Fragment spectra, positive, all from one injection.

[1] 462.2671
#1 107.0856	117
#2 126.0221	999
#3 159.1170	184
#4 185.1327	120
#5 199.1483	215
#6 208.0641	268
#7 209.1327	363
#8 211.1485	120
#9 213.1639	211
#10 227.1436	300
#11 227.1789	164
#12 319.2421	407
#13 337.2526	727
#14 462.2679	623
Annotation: Tentative composition C26H40NO4S+. Possibly formed in the source. Estimated probability 0.64. Observed at 4.1 min.
Peak assignments: 462.2679 precursor; 337.2526 C24H33O+; 319.2421 C24H31+; 227.1789 C17H23+; 227.1436 C16H19O+; 213.1639 C16H21+; 211.1485 C16H19+; 209.1327 C16H17+; 208.0641 C7H14NO4S+; 199.1483 C15H19+; 185.1327 C14H17+; 159.1170 C12H15+; 126.0221 C2H8NO3S+; 107.0856 C8H11+

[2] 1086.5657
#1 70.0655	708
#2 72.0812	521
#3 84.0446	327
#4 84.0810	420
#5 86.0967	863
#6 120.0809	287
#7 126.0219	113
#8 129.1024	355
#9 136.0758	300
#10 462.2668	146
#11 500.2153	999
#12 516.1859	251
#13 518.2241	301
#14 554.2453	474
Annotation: Low-mass fragments fit 136.0758 C8H10NO+, 129.1024 C6H13N2O+, 120.0809 C8H10N+, 86.0967 C5H12N+, 84.0810 C5H10N+, 84.0446 C4H6NO+, 72.0812 C4H10N+, 70.0655 C4H8N+. Often a marker: 136.0758 (tyrosine immonium), 120.0809 (phenylalanine immonium), 86.0967 (leucine or isoleucine immonium); isomers are possible. Formula: undetermined. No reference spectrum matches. Observed at 4.1 min.

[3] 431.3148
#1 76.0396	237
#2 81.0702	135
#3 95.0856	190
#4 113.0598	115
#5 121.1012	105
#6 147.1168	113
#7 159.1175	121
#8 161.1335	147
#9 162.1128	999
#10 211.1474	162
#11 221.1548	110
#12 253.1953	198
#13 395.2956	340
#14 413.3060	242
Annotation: Composition C27H43O4+; not identified further. Class: Steroids and steroid derivatives. Estimated probability 1.00. Observed at 4.2 min.
Peak assignments: 413.3060 C27H41O3+ (loss of H2O); 395.2956 C27H39O2+ (loss of 2 H2O); 253.1953 C19H25+; 221.1548 C14H21O2+; 161.1335 C12H17+; 159.1175 C12H15+; 147.1168 C11H15+; 121.1012 C9H13+; 113.0598 C6H9O2+; 95.0856 C7H11+; 81.0702 C6H9+

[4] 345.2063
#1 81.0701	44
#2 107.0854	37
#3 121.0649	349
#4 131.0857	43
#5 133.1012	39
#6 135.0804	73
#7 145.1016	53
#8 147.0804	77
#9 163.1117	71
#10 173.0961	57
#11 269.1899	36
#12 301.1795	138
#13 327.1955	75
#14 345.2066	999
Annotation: [M+H]+ of C21H28O4; a weak lead is 21-hydroxypregn-4-ene-3,11,20-trione, CC12CCC(=O)C=C1CCC1C2C(=O)CC2(C)C(C(=O)CO)CCC12 or something close to it. Class: Steroids and steroid derivatives. Estimated probability 0.51. Observed at 4.2 min.
Peak assignments: 345.2066 precursor; 327.1955 C21H27O3+ (loss of H2O); 301.1795 C19H25O3+ (loss of C2H4O); 269.1899 C19H25O+ (loss of C2H4O3); 173.0961 C12H13O+; 163.1117 C11H15O+; 147.0804 C10H11O+; 145.1016 C11H13+; 135.0804 C9H11O+; 133.1012 C10H13+; 131.0857 C10H11+; 121.0649 C8H9O+; 107.0854 C8H11+; 81.0701 C6H9+
Candidates for C21H28O4 [M+H]+, with the chance of each: 21-hydroxypregn-4-ene-3,11,20-trione, CC12CCC(=O)C=C1CCC1C2C(=O)CC2(C)C(C(=O)CO)CCC12 0.38; CC12C(=CC(=O)CC1O)CCC1C2=CCC2(C)C(C(=O)CO)CCC12 0.11; Anecortave, CC12CCC(=O)C=C1CCC1C2=CCC2(C)C1CCC2(O)C(=O)CO 0.10; CC12CC3OC34C(CCC3=CC(=O)CCC34C)C1CCC2C(=O)CO 0.10; 18-Deoxyaldosterone, CC12CCC(=O)C=C1CCC1C2C2CC3(CO2)C(C(=O)CO)CCC13 0.09; something else 0.22

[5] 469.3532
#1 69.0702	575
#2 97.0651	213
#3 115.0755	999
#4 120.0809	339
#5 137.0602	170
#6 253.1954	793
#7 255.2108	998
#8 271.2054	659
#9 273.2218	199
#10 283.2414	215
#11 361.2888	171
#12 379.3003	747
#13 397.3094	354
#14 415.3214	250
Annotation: Mass differences fit 3 H2O to 415.3214. Low-mass fragments fit 137.0602 C8H9O2+, 120.0809 C8H10N+, 115.0755 C6H11O2+, 97.0651 C6H9O+, 69.0702 C5H9+. Often a marker: 120.0809 (phenylalanine immonium); isomers are possible. Candidate ion formulas, none certain: C28H45N4O2+ 0.21. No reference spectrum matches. Observed at 4.2 min.

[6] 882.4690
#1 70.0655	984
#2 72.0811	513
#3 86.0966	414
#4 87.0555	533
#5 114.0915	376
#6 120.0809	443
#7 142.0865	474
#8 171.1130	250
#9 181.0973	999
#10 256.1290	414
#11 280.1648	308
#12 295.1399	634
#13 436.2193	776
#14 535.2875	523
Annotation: Low-mass fragments fit 171.1130 C8H15N2O2+, 142.0865 C7H12NO2+, 120.0809 C8H10N+, 114.0915 C6H12NO+, 87.0555 C3H7N2O+, 86.0966 C5H12N+, 72.0811 C4H10N+, 70.0655 C4H8N+. Often a marker: 120.0809 (phenylalanine immonium), 86.0966 (leucine or isoleucine immonium), 70.0655 (proline immonium); isomers are possible. Formula: undetermined. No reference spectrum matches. Observed at 4.2 min.

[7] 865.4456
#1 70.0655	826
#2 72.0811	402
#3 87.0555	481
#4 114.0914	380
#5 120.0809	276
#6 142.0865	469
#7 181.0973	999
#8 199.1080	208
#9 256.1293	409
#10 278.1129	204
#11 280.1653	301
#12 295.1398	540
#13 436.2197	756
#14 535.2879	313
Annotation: Low-mass fragments fit 142.0865 C7H12NO2+, 120.0809 C8H10N+, 114.0914 C6H12NO+, 87.0555 C3H7N2O+, 72.0811 C4H10N+, 70.0655 C4H8N+. Often a marker: 120.0809 (phenylalanine immonium), 70.0655 (proline immonium); isomers are possible. Formula: undetermined. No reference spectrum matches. Observed at 4.2 min.

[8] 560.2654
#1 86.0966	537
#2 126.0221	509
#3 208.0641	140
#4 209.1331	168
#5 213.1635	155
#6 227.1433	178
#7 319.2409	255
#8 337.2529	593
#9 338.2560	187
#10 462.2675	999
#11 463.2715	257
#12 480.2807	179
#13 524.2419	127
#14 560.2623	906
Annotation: Low-mass fragments fit 86.0966 C5H12N+. Often a marker: 86.0966 (leucine or isoleucine immonium); isomers are possible. Formula: undetermined. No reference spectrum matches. Observed at 4.3 min.

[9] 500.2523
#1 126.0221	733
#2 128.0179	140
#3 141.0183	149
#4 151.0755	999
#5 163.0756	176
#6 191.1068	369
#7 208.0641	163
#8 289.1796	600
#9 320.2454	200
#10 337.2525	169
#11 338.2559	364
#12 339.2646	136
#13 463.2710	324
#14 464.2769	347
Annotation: Tentative composition C24H38NO10+. Estimated probability 0.71. Observed at 4.3 min.
Peak assignments: 289.1796 C18H25O3+; 191.1068 C12H15O2+; 163.0756 C10H11O2+; 151.0755 C9H11O2+; 141.0183 C6H5O4+

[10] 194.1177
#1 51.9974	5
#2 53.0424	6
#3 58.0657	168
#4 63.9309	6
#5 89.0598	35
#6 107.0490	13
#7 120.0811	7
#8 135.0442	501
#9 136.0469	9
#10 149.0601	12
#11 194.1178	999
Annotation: [M]+ of C11H16NO2; best candidate, uncertain: (4-carboxyphenyl)methyl-trimethylazanium, C[N+](C)(C)Cc1ccc(C(=O)O)cc1. Estimated probability 0.57. Observed at 4.3 min.
Peak assignments: 194.1178 precursor; 135.0442 C8H7O2+ (loss of C3H9N); 58.0657 C3H8N+
Candidates for C11H16NO2 [M]+, with the chance of each: (4-carboxyphenyl)methyl-trimethylazanium, C[N+](C)(C)Cc1ccc(C(=O)O)cc1 0.57; (3-carboxyphenyl)methyl-trimethylazanium, C[N+](C)(C)Cc1cccc(C(=O)O)c1 0.06; something else 0.37

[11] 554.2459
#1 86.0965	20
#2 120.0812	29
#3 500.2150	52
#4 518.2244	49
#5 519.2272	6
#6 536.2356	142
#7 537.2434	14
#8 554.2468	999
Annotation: Mass differences fit H2O to 536.2356, 2 H2O to 518.2244, 3 H2O to 500.2150. Candidate ion formulas, none certain: C23H40NO14+ 0.88. If right, neutral C23H39NO14, [M+H]+. Under C23H40NO14+: peaks explained: 536.2356 C23H38NO13+, 518.2244 C23H36NO12+, 500.2150 C23H34NO11+, 120.0812 C8H10N+, 86.0965 C5H12N+. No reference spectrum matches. Observed at 4.3 min.

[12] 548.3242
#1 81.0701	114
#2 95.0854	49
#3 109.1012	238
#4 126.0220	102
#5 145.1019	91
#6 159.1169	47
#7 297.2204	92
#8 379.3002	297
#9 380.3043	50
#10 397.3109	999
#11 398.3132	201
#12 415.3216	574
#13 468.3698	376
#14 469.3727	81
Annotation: Composition C27H50NO8S+; not identified further. Observed at 4.3 min.

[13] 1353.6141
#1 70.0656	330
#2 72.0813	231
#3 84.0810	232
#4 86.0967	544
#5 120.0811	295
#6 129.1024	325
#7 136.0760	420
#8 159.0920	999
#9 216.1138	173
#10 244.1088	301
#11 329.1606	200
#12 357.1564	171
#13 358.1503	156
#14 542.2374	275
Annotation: Low-mass fragments fit 159.0920 C10H11N2+, 136.0760 C8H10NO+, 129.1024 C6H13N2O+, 120.0811 C8H10N+, 86.0967 C5H12N+, 84.0810 C5H10N+, 72.0813 C4H10N+, 70.0656 C4H8N+. Often a marker: 159.0920 (tryptophan immonium), 136.0760 (tyrosine immonium), 120.0811 (phenylalanine immonium); isomers are possible. Formula: undetermined. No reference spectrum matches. Observed at 4.3 min.

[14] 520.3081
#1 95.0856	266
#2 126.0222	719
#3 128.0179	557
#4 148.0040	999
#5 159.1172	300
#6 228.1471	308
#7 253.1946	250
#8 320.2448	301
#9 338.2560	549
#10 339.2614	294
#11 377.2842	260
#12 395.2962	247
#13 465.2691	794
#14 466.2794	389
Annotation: Tentative composition C27H47NNaO5S+. This scan alone may not settle the call. Estimated probability 0.72. Observed at 4.4 min.
Peak assignments: 465.2691 C26H41O5S+ (loss of CH6NNa); 395.2962 C22H44NaO2S+; 377.2842 C22H42NaOS+; 320.2448 C16H34NO5+; 253.1946 C19H25+; 159.1172 C12H15+; 126.0222 C2H8NO3S+; 95.0856 C7H11+

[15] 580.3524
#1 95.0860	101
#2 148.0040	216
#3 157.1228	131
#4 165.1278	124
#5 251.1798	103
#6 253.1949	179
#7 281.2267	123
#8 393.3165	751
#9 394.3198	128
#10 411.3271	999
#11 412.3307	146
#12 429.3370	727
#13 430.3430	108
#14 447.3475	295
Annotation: Low-mass fragments fit 165.1278 C11H17O+, 157.1228 C9H17O2+, 95.0860 C7H11+. Formula: undetermined. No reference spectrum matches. Observed at 4.4 min.

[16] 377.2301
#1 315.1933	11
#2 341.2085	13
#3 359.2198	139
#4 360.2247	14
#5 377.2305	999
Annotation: [M+Na]+ of C20H34O5; best candidate, uncertain: dinoprost, CCCCCC(O)C=CC1C(O)CC(O)C1CC=CCCCC(=O)O. Class: Fatty Acyls. Estimated probability 0.68. Observed at 4.4 min.
Peak assignments: 377.2305 precursor; 359.2198 C20H32NaO4+ (loss of H2O); 315.1933 C18H28NaO3+ (loss of C2H6O2)
Candidates for C20H34O5 [M+Na]+, with the chance of each: dinoprost, CCCCCC(O)C=CC1C(O)CC(O)C1CC=CCCCC(=O)O 0.68; 5-F2c-IsoP, CCCCCC=CCC1C(O)CC(O)C1C=CC(O)CCCC(=O)O 0.05; CCCCCC1C(=O)CC(O)C1C=CC(O)CCCCCCC(=O)O 0.04; CCC(O)C=CC1C(O)CC(O)C1CC=CCCCCCCC(=O)O 0.04; something else 0.19

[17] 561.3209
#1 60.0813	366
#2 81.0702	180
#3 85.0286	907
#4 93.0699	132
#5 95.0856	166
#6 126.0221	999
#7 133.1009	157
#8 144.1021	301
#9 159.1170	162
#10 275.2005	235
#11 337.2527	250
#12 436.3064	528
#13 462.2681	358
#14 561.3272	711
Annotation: Low-mass fragments fit 159.1170 C12H15+, 144.1021 C7H14NO2+, 133.1009 C10H13+, 95.0856 C7H11+, 93.0699 C7H9+, 85.0286 C4H5O2+, 81.0702 C6H9+, 60.0813 C3H10N+. Often a marker: 85.0286 (the acylcarnitine marker); isomers are possible. Candidate ion formulas, none certain: C27H49N2O8S+ 0.09. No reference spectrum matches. Observed at 4.4 min.

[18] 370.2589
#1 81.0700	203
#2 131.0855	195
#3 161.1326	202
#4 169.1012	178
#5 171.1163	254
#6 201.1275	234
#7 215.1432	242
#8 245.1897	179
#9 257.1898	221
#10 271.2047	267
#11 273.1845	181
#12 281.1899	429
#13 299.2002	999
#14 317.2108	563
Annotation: [M+NH4]+ of C20H32O5; probably Prostaglandin E2, CCCCCC(O)C=CC1C(O)CC(=O)C1CC=CCCCC(=O)O or a near isomer. Class: Fatty Acyls. Estimated probability 0.83. Observed at 4.5 min.
Peak assignments: 317.2108 C20H29O3+ (loss of 2 H2O + NH3); 299.2002 C20H27O2+ (loss of H9NO3); 281.1899 C20H25O+ (loss of H11NO4); 273.1845 C18H25O2+ (loss of C2H11NO3); 271.2047 C19H27O+ (loss of CH9NO4); 257.1898 C18H25O+; 245.1897 C17H25O+; 201.1275 C14H17O+; 171.1163 C13H15+; 169.1012 C13H13+; 161.1326 C12H17+; 131.0855 C10H11+; 81.0700 C6H9+
Candidates for C20H32O5 [M+NH4]+, with the chance of each: Prostaglandin E2, CCCCCC(O)C=CC1C(O)CC(=O)C1CC=CCCCC(=O)O 0.48; CCCCCC=CCC1C(=O)CC(O)C1C=CC(O)CCCC(=O)O 0.09; something else 0.43

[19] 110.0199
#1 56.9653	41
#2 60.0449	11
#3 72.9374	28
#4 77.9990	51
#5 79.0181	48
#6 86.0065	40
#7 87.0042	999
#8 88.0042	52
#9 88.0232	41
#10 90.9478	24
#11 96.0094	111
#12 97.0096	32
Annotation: Likely magnesium adduct ion: MgC2H4N3O+. This scan alone may not settle the call. Estimated probability 0.90. Observed at 4.5 min.

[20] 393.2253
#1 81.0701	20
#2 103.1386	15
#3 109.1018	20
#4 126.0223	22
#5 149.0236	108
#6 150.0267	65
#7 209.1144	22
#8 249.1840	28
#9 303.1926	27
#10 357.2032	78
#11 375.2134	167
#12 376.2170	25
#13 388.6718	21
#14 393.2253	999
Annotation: Likely formula C20H34O6 ([M+Na]+, ion C20H34NaO6+). Estimated probability 0.86. Observed at 4.5 min.
Peak assignments: 393.2253 precursor; 375.2134 C20H32NaO5+ (loss of H2O); 303.1926 C17H28NaO3+ (loss of C3H6O3); 209.1144 C10H18NaO3+; 149.0236 C8H5O3+; 109.1018 C8H13+; 81.0701 C6H9+
Candidates for C20H34O6 [M+Na]+, with the chance of each: 6-keto-PGF1a, CCCCCC(O)C=CC1C(O)CC(O)C1CC(=O)CCCCC(=O)O 0.30; 19R-Hydroxy-PGE1, CC(O)CCCC(O)C=CC1C(O)CC(=O)C1CCCCCCC(=O)O 0.08; CC1(O)CC23CC1CCC2C(C)(O)C1CC(O)C(C)(C)C1(O)C(O)C3O 0.07; grayanotoxin III, CC1(O)CC23CC(O)C4(O)C(CC(O)C4(C)C)C(C)(O)C2CCC1C3O 0.05; 19-hydroxyprostaglandin H1, CC(O)CCCC(O)C=CC1C2CC(OO2)C1CCCCCCC(=O)O 0.03; something else 0.47

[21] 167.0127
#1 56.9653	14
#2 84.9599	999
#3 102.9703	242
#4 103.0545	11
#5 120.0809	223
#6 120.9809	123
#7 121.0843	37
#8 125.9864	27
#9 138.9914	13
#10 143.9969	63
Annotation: Likely calcium adduct ion: CaC5H7N2O2+. Estimated probability 0.86. Observed at 4.6 min.

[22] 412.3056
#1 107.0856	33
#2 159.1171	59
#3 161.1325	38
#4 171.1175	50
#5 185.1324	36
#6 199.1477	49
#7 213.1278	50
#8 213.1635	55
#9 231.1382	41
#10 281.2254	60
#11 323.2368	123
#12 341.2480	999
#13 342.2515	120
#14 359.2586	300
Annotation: [M+NH4]+ of C23H38O5; best candidate, uncertain: Norcholic acid, CC(CC(=O)O)C1CCC2C3C(O)CC4CC(O)CCC4(C)C3CC(O)C12C. Class: Steroids and steroid derivatives. Estimated probability 0.53. Observed at 4.6 min.
Peak assignments: 359.2586 C23H35O3+ (loss of 2 H2O + NH3); 341.2480 C23H33O2+ (loss of H9NO3); 323.2368 C23H31O+ (loss of H11NO4); 281.2254 C21H29+; 213.1635 C16H21+; 213.1278 C15H17O+; 199.1477 C15H19+; 171.1175 C13H15+; 159.1171 C12H15+
Candidates for C23H38O5 [M+NH4]+, with the chance of each: Norcholic acid, CC(CC(=O)O)C1CCC2C3C(O)CC4CC(O)CCC4(C)C3CC(O)C12C 0.53; CC(CCC(=O)O)C1CCC2C1C(O)CC1C2C(O)CC2CC(O)CCC21C 0.08; CC(CCC(=O)O)C1CCC2C3C(O)CC4CC(O)CCC4C3CC(O)C12C 0.05; Noravicholic acid, CC(CC(=O)O)C1C(O)CC2C3C(O)CC4CC(O)CCC4(C)C3CCC21C 0.04; CC(CCC(=O)O)C1C(O)CC2C1CCC1C2C(O)CC2CC(O)CCC21C 0.04; something else 0.26

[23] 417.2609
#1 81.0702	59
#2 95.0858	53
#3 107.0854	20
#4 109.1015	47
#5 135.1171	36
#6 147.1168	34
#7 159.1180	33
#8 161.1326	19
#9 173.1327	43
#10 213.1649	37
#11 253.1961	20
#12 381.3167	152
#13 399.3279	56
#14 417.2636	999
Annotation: Likely formula C23H38O5 ([M+Na]+, ion C23H38NaO5+). Estimated probability 0.92. Observed at 4.6 min.
Peak assignments: 417.2636 precursor; 213.1649 C16H21+; 173.1327 C13H17+; 161.1326 C12H17+; 147.1168 C11H15+; 135.1171 C10H15+; 109.1015 C8H13+; 107.0854 C8H11+; 95.0858 C7H11+; 81.0702 C6H9+
Candidates for C23H38O5 [M+Na]+, with the chance of each: Norcholic acid, CC(CC(=O)O)C1CCC2C3C(O)CC4CC(O)CCC4(C)C3CC(O)C12C 0.08; Noravicholic acid, CC(CC(=O)O)C1C(O)CC2C3C(O)CC4CC(O)CCC4(C)C3CCC21C 0.03; something else 0.89

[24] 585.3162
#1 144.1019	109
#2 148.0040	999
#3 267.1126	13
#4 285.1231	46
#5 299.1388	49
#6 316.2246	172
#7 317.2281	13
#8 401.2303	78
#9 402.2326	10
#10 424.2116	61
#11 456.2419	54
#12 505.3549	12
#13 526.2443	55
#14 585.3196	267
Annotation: Tentative composition C27H50N2NaO8S+. Estimated probability 0.65. Observed at 4.6 min.
Peak assignments: 585.3196 precursor; 526.2443 C24H41NNaO8S+ (loss of C3H9N); 456.2419 C23H38NO6S+; 424.2116 C20H35NNaO5S+; 316.2246 C18H31NNaO2+; 299.1388 C17H19N2O3+; 285.1231 C16H17N2O3+; 144.1019 C7H14NO2+
Candidates for C27H50N2O8S [M+Na]+, with the chance of each: C[N+](C)(C)CC(CC(=O)[O-])OC(=O)CCCCCCCC=CCCCCCCCC(=O)NCCS(=O)(=O)O (in silico) 0.15; something else 0.85

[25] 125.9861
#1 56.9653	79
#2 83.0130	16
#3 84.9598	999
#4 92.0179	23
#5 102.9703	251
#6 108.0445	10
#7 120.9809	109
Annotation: Likely calcium adduct ion: CaC3H4NO2+. Estimated probability 0.65. Observed at 4.6 min.

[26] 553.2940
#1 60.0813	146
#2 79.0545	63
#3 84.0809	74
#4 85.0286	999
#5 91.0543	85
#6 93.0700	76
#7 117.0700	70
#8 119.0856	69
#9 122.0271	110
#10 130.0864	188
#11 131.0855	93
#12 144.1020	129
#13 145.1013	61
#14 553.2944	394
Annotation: Low-mass fragments fit 145.1013 C11H13+, 144.1020 C7H14NO2+, 131.0855 C10H11+, 130.0864 C6H12NO2+, 119.0856 C9H11+, 117.0700 C9H9+, 93.0700 C7H9+, 91.0543 C7H7+, 85.0286 C4H5O2+, 84.0809 C5H10N+, 79.0545 C6H7+, 60.0813 C3H10N+. Often a marker: 85.0286 (the acylcarnitine marker); isomers are possible. Candidate ion formulas, none certain: C28H45N2O7S+ 0.43. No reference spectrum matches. Observed at 4.7 min.

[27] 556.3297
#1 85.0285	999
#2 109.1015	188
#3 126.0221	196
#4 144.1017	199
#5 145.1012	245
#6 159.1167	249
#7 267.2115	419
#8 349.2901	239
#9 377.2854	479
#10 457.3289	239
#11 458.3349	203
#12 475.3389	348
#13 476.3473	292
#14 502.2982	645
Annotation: Tentative composition C29H50NO7S+. The call may need more than this one scan. Estimated probability 0.62. Observed at 4.7 min.
Peak assignments: 502.2982 C29H44NO4S+ (loss of 3 H2O); 377.2854 C27H37O+; 349.2901 C26H37+; 267.2115 C20H27+; 159.1167 C12H15+; 145.1012 C11H13+; 144.1017 C7H14NO2+; 126.0221 C2H8NO3S+; 109.1015 C8H13+; 85.0285 C4H5O2+

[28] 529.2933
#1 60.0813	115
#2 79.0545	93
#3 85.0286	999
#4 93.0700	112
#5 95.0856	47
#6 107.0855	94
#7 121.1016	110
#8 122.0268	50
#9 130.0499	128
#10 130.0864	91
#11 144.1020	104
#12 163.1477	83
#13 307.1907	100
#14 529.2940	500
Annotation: Low-mass fragments fit 163.1477 C12H19+, 144.1020 C7H14NO2+, 130.0864 C6H12NO2+, 130.0499 C5H8NO3+, 121.1016 C9H13+, 107.0855 C8H11+, 93.0700 C7H9+, 85.0286 C4H5O2+, 79.0545 C6H7+, 60.0813 C3H10N+. Often a marker: 85.0286 (the acylcarnitine marker); isomers are possible. Candidate ion formulas, none certain: C26H45N2O7S+ 0.22. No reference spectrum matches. Observed at 4.7 min.

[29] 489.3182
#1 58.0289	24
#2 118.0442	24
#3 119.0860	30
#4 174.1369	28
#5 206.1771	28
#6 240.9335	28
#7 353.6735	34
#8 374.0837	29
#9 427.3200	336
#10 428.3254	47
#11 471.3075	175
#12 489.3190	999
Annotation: Likely formula C27H46O6 ([M+Na]+, ion C27H46NaO6+). Class: Steroids and steroid derivatives. Estimated probability 0.81. Observed at 4.8 min.
Peak assignments: 489.3190 precursor; 471.3075 C27H44NaO5+ (loss of H2O); 427.3200 C26H44NaO3+ (loss of CH2O3); 119.0860 C9H11+
Candidates for C27H46O6 [M+Na]+, with the chance of each: CC(CCC(O)C(C)C(=O)O)C1CCC2C3C(O)CC4CC(O)CCC4(C)C3CC(O)C12C 0.12; something else 0.88
